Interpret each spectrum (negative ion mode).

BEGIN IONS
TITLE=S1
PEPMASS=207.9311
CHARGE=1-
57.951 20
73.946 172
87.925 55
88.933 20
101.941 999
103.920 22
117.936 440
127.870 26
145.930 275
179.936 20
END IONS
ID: Likely inorganic or metal-containing ion. (p = 0.80). RT 0.5 min. Collision energy 20.

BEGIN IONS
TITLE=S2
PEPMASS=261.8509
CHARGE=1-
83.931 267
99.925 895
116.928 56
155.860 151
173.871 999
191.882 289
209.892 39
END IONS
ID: Likely inorganic or metal-containing ion. (p = 0.80). RT 0.6 min. Collision energy 20.

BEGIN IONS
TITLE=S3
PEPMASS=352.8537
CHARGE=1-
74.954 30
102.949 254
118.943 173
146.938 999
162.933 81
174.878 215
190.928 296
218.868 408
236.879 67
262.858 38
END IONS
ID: Likely inorganic or metal-containing ion. (p = 0.80). RT 0.6 min. Collision energy 20.

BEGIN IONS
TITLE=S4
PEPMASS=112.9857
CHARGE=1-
44.998 600
68.995 999 CF3- (loss of CO2)
112.985 26 C2F3O2- (precursor)
END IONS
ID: Likely Trifluoroacetic acid, O=C(O)C(F)(F)F (C2HF3O2, [M-H]-). (p = 0.81). RT 0.7 min. Collision energy 20.
Possible structures for C2HF3O2 [M-H]- (probability): Trifluoroacetic acid, O=C(O)C(F)(F)F 0.81; other 0.19

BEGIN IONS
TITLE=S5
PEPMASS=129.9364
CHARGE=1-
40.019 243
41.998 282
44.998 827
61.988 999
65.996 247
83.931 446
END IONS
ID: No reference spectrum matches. No confident formula. Neutral losses: CH2O2 to 83.931. RT 0.8 min. Collision energy 35.

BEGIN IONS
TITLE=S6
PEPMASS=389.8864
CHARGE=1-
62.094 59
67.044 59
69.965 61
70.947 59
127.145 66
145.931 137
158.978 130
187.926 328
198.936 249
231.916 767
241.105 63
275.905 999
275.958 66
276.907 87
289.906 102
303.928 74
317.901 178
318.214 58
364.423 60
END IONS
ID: Likely inorganic or metal-containing ion. (p = 0.65). RT 0.9 min. Collision energy 20.

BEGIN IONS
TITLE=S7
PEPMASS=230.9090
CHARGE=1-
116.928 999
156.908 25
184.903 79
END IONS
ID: Likely inorganic or metal-containing ion. (p = 0.80). RT 0.9 min. Collision energy 20.

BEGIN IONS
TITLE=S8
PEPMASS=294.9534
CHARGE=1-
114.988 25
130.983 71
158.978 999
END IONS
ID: Likely inorganic or metal-containing ion. A better scan would help confirm this. (p = 0.78). RT 1.0 min. Collision energy 20.

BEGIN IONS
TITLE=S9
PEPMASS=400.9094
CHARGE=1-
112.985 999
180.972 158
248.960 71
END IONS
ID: Reads as salt cluster ion (C6O6F9NaK-). (p = 0.94). RT 1.0 min. Collision energy 20.

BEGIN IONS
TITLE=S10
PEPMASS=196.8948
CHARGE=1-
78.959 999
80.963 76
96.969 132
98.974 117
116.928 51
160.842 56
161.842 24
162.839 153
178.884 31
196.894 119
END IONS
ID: Likely inorganic or metal-containing ion. (p = 0.80). RT 1.2 min. Collision energy 35.

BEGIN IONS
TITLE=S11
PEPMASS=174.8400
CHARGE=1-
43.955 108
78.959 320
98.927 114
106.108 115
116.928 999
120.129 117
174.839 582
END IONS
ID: Likely inorganic or metal-containing ion. (p = 0.65). RT 1.3 min. Collision energy 35.

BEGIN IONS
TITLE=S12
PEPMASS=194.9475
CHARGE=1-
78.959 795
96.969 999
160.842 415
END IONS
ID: Likely inorganic or metal-containing ion. (p = 0.80). RT 1.3 min. Collision energy 35.

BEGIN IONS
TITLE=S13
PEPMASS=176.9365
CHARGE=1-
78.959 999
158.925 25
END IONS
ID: Likely inorganic or metal-containing ion. (p = 0.80). RT 1.3 min. Collision energy 35.

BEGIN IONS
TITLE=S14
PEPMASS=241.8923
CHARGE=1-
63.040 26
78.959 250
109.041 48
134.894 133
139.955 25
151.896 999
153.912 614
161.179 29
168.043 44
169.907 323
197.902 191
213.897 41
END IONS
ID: Likely inorganic or metal-containing ion. (p = 0.80). RT 1.4 min. Collision energy 20.

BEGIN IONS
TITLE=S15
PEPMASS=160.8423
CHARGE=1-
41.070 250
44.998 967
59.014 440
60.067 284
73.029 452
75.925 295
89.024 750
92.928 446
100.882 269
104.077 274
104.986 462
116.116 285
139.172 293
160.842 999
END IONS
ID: Likely inorganic or metal-containing ion. A better scan would help confirm this. (p = 0.78). RT 1.5 min. Collision energy 35.

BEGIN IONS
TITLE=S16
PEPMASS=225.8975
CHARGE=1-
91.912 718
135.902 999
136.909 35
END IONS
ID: Likely inorganic or metal-containing ion. (p = 0.80). RT 1.5 min. Collision energy 20.

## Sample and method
Species: Homo sapiens
Acquired on: Thermo Orbitrap Fusion Lumos Tribrid
Preparation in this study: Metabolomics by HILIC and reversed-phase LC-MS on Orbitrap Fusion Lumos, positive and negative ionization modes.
Run details: method: reversed-phase negative mode; material: CAR-T cells; health: leukemia, short-term responder to CD19 CAR T therapy; treatment: rapamycin (mTOR inhibitor)
Title: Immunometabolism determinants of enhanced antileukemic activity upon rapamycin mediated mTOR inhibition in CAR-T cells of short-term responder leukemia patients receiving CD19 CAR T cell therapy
